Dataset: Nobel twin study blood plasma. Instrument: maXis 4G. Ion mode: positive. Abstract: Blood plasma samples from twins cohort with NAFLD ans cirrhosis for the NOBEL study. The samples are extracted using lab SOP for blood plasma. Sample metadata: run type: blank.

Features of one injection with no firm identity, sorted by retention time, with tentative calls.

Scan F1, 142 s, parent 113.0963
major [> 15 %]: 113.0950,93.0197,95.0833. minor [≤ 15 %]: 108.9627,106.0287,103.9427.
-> C7H13O+; most likely C7H12O as [M+H]+. No structure assigned.

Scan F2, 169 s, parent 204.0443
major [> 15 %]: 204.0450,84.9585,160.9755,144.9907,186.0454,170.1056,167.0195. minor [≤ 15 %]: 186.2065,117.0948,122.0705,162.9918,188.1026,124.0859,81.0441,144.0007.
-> Ion formula probably C6H10N3O3S+. May be an in-source fragment. Some main peaks are unassigned, so the spectrum may be mixed.

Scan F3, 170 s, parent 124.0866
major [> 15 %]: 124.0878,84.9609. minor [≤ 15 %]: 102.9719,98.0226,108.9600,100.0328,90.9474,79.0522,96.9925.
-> Ion formula probably C6H10N3+. May be an in-source fragment.

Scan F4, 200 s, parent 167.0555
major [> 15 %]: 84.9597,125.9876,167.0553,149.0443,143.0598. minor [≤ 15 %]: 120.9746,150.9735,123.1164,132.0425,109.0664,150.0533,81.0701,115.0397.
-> Losses from the precursor: H2O to 149.0443. Small ions: 143.0598 C9H7N2+, 115.0397 C5H7O3+. No confident formula. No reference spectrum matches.

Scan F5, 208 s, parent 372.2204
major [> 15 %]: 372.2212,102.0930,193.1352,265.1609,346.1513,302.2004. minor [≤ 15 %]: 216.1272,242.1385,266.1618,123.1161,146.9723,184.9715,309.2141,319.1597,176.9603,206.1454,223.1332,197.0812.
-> Small ions: 123.1161 C9H15+. No confident formula. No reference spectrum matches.

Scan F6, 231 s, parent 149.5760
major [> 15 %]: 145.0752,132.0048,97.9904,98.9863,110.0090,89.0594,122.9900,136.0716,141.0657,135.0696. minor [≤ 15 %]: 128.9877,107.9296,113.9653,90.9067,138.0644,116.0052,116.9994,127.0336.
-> No confident formula. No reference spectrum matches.

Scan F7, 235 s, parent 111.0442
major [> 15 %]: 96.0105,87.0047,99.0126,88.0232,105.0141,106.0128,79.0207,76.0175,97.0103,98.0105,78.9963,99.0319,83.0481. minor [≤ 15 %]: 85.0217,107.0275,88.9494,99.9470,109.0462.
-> Composition C6H7O2+; not identified further. May be an in-source fragment. Some main peaks are unassigned, so the spectrum may be mixed.

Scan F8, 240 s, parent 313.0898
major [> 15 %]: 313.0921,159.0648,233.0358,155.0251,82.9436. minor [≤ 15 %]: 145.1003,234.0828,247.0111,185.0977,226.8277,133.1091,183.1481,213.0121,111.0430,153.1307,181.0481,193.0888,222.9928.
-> Losses from the precursor: C5H8O4 to 181.0481. Small ions: 145.1003 C11H13+. No confident formula. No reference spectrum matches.
